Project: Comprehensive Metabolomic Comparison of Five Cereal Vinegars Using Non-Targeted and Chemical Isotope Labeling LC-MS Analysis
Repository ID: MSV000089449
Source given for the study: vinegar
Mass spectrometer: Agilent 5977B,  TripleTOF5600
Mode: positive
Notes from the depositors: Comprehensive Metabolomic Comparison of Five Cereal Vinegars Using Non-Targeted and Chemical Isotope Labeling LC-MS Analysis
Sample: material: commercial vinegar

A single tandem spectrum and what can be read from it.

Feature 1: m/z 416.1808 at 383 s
96.047   95 | 110.063   48 | 110.091   48 | 119.053   87 | 136.075   140 C8H10NO+ | 144.100   55 | 146.058   124 | 159.075   58 | 207.101   49 C12H15O3+ | 207.110   99 | 209.119   50 C12H17O3+ | 219.073   85 | 253.116   55 | 283.119   77 C14H19O6+ | 286.019   58 | 398.109   137 | 398.173   114 C21H24N3O5+ | 416.183   999 C21H26N3O6+ (precursor)
Call: Tentative composition C21H26N3O6+. (p = 0.57).
Chance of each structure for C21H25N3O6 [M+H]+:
Tyr-Phe-Ser, NC(Cc1ccc(O)cc1)C(=O)NC(Cc1ccccc1)C(=O)NC(CO)C(=O)O 0.09
Ala-Tyr-Tyr, CC(N)C(=O)NC(Cc1ccc(O)cc1)C(=O)NC(Cc1ccc(O)cc1)C(=O)O 0.08
Tyr-Ser-Phe, NC(Cc1ccc(O)cc1)C(=O)NC(CO)C(=O)NC(Cc1ccccc1)C(=O)O 0.07
Ser-Phe-Tyr, NC(CO)C(=O)NC(Cc1ccccc1)C(=O)NC(Cc1ccc(O)cc1)C(=O)O 0.05
Tyr-Tyr-Ala, CC(NC(=O)C(Cc1ccc(O)cc1)NC(=O)C(N)Cc1ccc(O)cc1)C(=O)O 0.04
not listed 0.67
